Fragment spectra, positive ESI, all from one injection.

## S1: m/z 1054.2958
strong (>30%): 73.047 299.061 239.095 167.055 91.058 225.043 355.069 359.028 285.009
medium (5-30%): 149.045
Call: Likely siloxane background ion. Confidence 0.95. Retention time: 696 s.

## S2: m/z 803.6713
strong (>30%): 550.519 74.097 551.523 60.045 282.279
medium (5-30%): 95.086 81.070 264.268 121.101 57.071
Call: Fragments with one fitting formula: 95.086 C7H11+, 81.070 C6H9+, 74.097 C4H12N+. No confident formula. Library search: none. Retention time: 696 s.

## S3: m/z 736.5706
strong (>30%): 74.097 [C4H12N+] 274.253 [C19H32N+] 81.070 [C6H9+]
medium (5-30%): 95.086 [C7H11+] 275.257 57.071 [C4H9+] 96.081 [C6H10N+] 69.070 [C5H9+] 67.055 [C5H7+] 257.226 [C19H29+]
Call: C43H78NO8+; most likely C43H77NO8 as [M+H]+. No structure assigned. This scan alone may not settle the call. Confidence 0.82. Retention time: 696 s.

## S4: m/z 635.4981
strong (>30%): 145.061 [C5H9N2O3+]
medium (5-30%): 116.034 [C4H6NO3+] 395.290 [C22H39N2O4+] 413.300 [C22H41N2O5+] 146.065
weak (<5%): 81.070 [C6H9+] 83.086 [C6H11+] 95.086 69.070 74.097
Call: Ion formula probably C37H67N2O6+. Confidence 0.55. Retention time: 697 s.

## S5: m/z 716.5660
strong (>30%): 74.097 [C4H12N+] 264.268 [C18H34N+]
medium (5-30%): 136.062 57.071 [C4H9+] 536.503 [C34H66NO3+ (loss of C6H12O6)] 95.086 [C7H11+] 60.045 [C2H6NO+] 81.070 [C6H9+] 69.071 [C5H9+] 282.279 [C18H36NO+]
Call: C40H78NO9+; most likely C40H77NO9 as [M+H]+. No structure assigned. Class: Sphingolipids. Confidence 0.88. Retention time: 697 s.

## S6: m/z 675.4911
strong (>30%): 150.077 675.491 [precursor]
medium (5-30%): 435.282 [C22H40N2NaO5+] 588.459 [C34H63NNaO5+ (loss of C3H5NO2)] 128.032 [C3H7NNaO3+]
weak (<5%): 589.463 151.082 348.250 657.480 436.285
Call: Tentatively CCCCCC=CCCCCCCCC(=O)OC(CCCCCCCC)CCCCCCCC(=O)NCC(=O)NC(CO)C(=O)O or a related isomer (C37H68N2O7, [M+Na]+). Class: Carboxylic acids and derivatives. Another ion of the same compound would help confirm this. Confidence 0.52. Retention time: 697 s.

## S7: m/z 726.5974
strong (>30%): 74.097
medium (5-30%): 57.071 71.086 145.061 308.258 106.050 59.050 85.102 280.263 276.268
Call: Fragments with one fitting formula: 145.061 C5H9N2O3+, 106.050 C3H8NO3+, 85.102 C6H13+, 74.097 C4H12N+. No confident formula. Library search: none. Retention time: 698 s.

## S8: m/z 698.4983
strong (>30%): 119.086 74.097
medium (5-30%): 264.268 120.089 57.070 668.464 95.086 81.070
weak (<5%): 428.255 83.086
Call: Formula candidates: C42H68NO7+ 0.72. Top candidate: [M+H]+ of C42H67NO7. Assuming C42H68NO7+: assigned ions: 264.268 C18H34N+, 119.086 C9H11+, 95.086 C7H11+, 83.086 C6H11+, 81.070 C6H9+, 74.097 C4H12N+, 57.070 C4H9+. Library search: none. Retention time: 698 s.

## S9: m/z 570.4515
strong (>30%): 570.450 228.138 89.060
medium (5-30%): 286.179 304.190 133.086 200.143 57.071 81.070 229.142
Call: Fragments with one fitting formula: 89.060 C4H9O2+. Often a marker: 89.060 (polyethylene glycol unit); isomers are possible. No confident formula. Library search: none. Retention time: 698 s.

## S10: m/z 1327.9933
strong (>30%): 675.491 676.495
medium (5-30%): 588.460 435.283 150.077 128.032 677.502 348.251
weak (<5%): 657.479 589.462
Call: Composition C74H136N4NaO14+; not identified further. Another ion of the same compound would help confirm this. Much of the strong signal is not assigned to this ion. Retention time: 698 s.

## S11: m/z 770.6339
strong (>30%): 57.071 [C4H9+] 71.086 [C5H11+] 74.097 85.102 [C6H13+] 59.050 [C3H7O+]
medium (5-30%): 150.078 69.070 [C5H9+] 81.070 [C6H9+] 95.086 [C7H11+] 83.086 [C6H11+]
Call: Ion formula probably C41H88NO11+. Confidence 0.77. Retention time: 699 s.

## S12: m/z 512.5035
strong (>30%): 95.086 [C7H11+] 89.060 57.071 [C4H9+] 83.086 [C6H11+] 81.070 [C6H9+] 71.086 [C5H11+] 97.102 [C7H13+] 109.102 [C8H13+] 69.070 [C5H9+] 133.086
Call: Ion formula probably C32H66NO3+. Confidence 0.83. Retention time: 699 s.

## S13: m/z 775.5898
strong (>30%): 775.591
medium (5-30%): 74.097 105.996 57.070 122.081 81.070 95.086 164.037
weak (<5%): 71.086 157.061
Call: Ion formula probably C41H84NaO11+. Another ion of the same compound would help confirm this. Retention time: 700 s.

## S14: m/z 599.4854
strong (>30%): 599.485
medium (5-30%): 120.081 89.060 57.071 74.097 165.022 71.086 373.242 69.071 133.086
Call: Ion formula probably C38H64NO4+. The selected precursor is its M+1 isotope peak. Confidence 0.81. Retention time: 701 s.

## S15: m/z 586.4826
strong (>30%): 74.097 [C4H12N+]
medium (5-30%): 157.101 [C12H13+] 57.071 [C4H9+] 229.123 [C15H17O2+] 211.111 [C15H15O+]
weak (<5%): 143.086 [C11H11+] 95.086 [C7H11+] 60.045 [C2H6NO+] 75.100 81.070 [C6H9+]
Call: Ion formula probably C37H64NO4+. Confidence 0.63. Retention time: 702 s.
Candidates for C37H63NO4 [M+H]+, with the chance of each: CCN(CC)C1CCC23C(CCC4C5(C)CC6OC(C(OC(C)=O)C(C)(C)O)CC(C)C6C5(C)CCC42C3C)C1(C)C 0.20; none of these 0.80

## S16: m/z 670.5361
strong (>30%): 74.097 [C4H12N+]
medium (5-30%): 57.070 [C4H9+] 95.086 [C7H11+] 89.060 81.071 [C6H9+] 145.061 [C5H9N2O3+] 217.235 70.066 [C4H8N+] 69.070 [C5H9+] 83.086 [C6H11+]
Call: C37H72N3O7+; most likely C37H68N2O7 as [M+NH4]+. No structure assigned. Class: Carboxylic acids and derivatives. This scan alone may not settle the call. Confidence 0.83. Retention time: 702 s.
Candidates for C37H68N2O7 [M+NH4]+, with the chance of each: CC(C)CCCCCCCC=CCCC(=O)OC(CCCCCCCCCCCC(C)C)CC(=O)NCC(=O)NC(CO)C(=O)O 0.20; CCCCCC=CCCCCCCCC(=O)OC(CCCCCCCC)CCCCCCCC(=O)NCC(=O)NC(CO)C(=O)O 0.14; none of these 0.66

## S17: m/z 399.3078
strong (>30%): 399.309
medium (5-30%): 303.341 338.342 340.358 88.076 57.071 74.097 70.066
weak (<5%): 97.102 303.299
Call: Fragments with one fitting formula: 97.102 C7H13+, 88.076 C4H10NO+, 74.097 C4H12N+, 70.066 C4H8N+. Often a marker: 70.066 (proline immonium); isomers are possible. No confident formula. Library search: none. Retention time: 702 s.

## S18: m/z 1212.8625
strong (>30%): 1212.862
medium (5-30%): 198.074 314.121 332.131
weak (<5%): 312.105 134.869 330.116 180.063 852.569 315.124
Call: No confident formula. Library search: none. Retention time: 702 s.

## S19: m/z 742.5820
strong (>30%): 276.268 [C19H34N+] 74.097 [C4H12N+]
medium (5-30%): 95.086 [C7H11+] 57.071 [C4H9+] 81.070 [C6H9+] 277.272 69.070 [C5H9+] 83.086 [C6H11+] 121.101 93.070 [C7H9+]
Call: Ion formula probably C42H80NO9+. Another ion of the same compound would help confirm this. Confidence 0.70. Retention time: 702 s.

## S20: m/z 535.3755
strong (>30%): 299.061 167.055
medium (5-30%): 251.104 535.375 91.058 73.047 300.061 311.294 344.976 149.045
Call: Fragments with one fitting formula: 149.045 C5H9O5+. No confident formula. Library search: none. Retention time: 703 s.

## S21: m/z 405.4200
strong (>30%): 405.420 [precursor]
medium (5-30%): 237.232 [C15H29N2+ (loss of C12H24)] 69.045 [C3H5N2+] 74.097 [C4H12N+] 217.189 89.060
weak (<5%): 57.071 [C4H9+] 238.236 71.086 [C5H11+] 133.086
Call: C27H53N2+; most likely C27H53N2 as [M]+. No structure assigned. Class: Azoles. Confidence 0.85. Retention time: 704 s.
Candidates for C27H53N2 [M]+, with the chance of each: 1,3-didodecylimidazol-1-ium, CCCCCCCCCCCCn1cc[n+](CCCCCCCCCCCC)c1 0.41; 1,1-didodecylimidazol-1-ium, CCCCCCCCCCCC[N+]1(CCCCCCCCCCCC)C=CN=C1 0.05; 1-dodecan-2-yl-3-dodecylimidazol-3-ium, CCCCCCCCCCCC[n+]1ccn(C(C)CCCCCCCCCC)c1 0.04; none of these 0.50

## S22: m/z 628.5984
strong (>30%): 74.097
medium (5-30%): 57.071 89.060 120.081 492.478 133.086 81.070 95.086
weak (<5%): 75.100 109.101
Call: Fragments with one fitting formula: 120.081 C8H10N+, 95.086 C7H11+, 89.060 C4H9O2+, 81.070 C6H9+. No confident formula. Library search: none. Retention time: 704 s.

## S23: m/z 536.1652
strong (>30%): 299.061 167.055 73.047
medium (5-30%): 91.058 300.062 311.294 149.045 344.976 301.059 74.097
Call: Likely siloxane background ion. Confidence 0.95. Retention time: 705 s.

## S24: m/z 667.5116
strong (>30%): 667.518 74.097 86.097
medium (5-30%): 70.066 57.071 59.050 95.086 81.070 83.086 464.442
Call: Fragments with one fitting formula: 95.086 C7H11+, 86.097 C5H12N+. Often a marker: 86.097 (leucine or isoleucine immonium); isomers are possible. No confident formula. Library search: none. Retention time: 705 s.

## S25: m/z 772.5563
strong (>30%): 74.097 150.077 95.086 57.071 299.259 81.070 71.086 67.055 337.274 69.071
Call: Fragments with one fitting formula: 150.077 C6H8N5+, 95.086 C7H11+, 81.070 C6H9+. No confident formula. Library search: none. Retention time: 705 s.

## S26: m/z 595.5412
strong (>30%): 86.097 [C5H12N+]
medium (5-30%): 132.102 [C6H14NO2+] 74.097 [C4H12N+] 57.071 [C4H9+] 464.446 [C30H58NO2+ (loss of C6H13NO2)] 95.086 [C7H11+] 71.086 [C5H11+] 81.070 [C6H9+] 83.086 [C6H11+] 69.070 [C5H9+]
Call: Ion formula probably C36H71N2O4+. Confidence 0.58. Retention time: 706 s.

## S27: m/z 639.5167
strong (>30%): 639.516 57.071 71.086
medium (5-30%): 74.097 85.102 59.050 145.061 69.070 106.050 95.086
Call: Fragments with one fitting formula: 145.061 C5H9N2O3+, 106.050 C3H8NO3+, 95.086 C7H11+, 85.102 C6H13+, 69.070 C5H9+. No confident formula. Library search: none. Retention time: 707 s.

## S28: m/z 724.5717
strong (>30%): 262.253 [C18H32N+] 276.268 [C19H34N+] 74.097 [C4H12N+] 57.071 [C4H9+] 69.070 [C5H9+] 71.086 [C5H11+]
medium (5-30%): 81.070 [C6H9+] 96.081 [C6H10N+] 95.086 [C7H11+] 56.050 [C3H6N+]
Call: C42H78NO8+; most likely C42H77NO8 as [M+H]+. No structure assigned. Class: Sphingolipids. Confidence 0.79. Retention time: 707 s.

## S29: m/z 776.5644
strong (>30%): 776.564 [precursor]
medium (5-30%): 74.097 [C4H12N+]
weak (<5%): 496.325 [C25H47NNaO7+] 95.086 [C7H11+] 57.071 [C4H9+] 346.271 [C20H37NNaO2+] 303.320 81.070 [C6H9+] 109.101 [C8H13+] 73.047
Call: Probably HexCer 37:3;O3, C43H79NO9, as [M+Na]+. Another ion of the same compound would help confirm this. Confidence 0.86. Retention time: 707 s.

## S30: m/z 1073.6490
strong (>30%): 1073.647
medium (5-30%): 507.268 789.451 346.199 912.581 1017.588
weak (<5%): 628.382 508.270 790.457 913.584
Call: Losses from the precursor: C4H8 to 1017.588. No confident formula. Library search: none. Retention time: 707 s.

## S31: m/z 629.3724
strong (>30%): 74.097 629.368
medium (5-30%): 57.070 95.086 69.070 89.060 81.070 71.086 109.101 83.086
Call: Fragments with one fitting formula: 109.101 C8H13+, 95.086 C7H11+, 89.060 C4H9O2+, 83.086 C6H11+, 81.070 C6H9+, 74.097 C4H12N+. Often a marker: 89.060 (polyethylene glycol unit); isomers are possible. No confident formula. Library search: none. Retention time: 708 s.

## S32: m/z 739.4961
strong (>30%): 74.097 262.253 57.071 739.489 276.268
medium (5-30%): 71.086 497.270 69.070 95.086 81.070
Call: Fragments with one fitting formula: 95.086 C7H11+, 81.070 C6H9+. No confident formula. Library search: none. Retention time: 708 s.

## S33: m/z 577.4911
strong (>30%): 577.492 [precursor]
medium (5-30%): 57.071 [C4H9+] 71.086 [C5H11+] 59.050 [C3H7O+] 85.102 [C6H13+]
weak (<5%): 95.086 [C7H11+] 74.097 [C4H12N+] 83.086 [C6H11+] 69.070 [C5H9+] 86.097 [C5H12N+]
Call: Ion formula probably C33H66N2NaO4+. Another ion of the same compound would help confirm this. Confidence 0.76. Retention time: 709 s.

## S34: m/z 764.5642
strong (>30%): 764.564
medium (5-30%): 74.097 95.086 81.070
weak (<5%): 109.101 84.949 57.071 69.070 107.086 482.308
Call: Fragments with one fitting formula: 109.101 C8H13+, 107.086 C8H11+, 95.086 C7H11+, 81.070 C6H9+, 69.070 C5H9+. No confident formula. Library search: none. Retention time: 709 s.

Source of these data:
Source given for the study: environmental samples
Acquired on: Q Exactive HF
Preparation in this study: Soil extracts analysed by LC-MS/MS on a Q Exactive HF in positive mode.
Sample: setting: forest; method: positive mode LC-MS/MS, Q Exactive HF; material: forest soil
Data set: Tuebingen Forest Soil Meta-Metabolome
Repository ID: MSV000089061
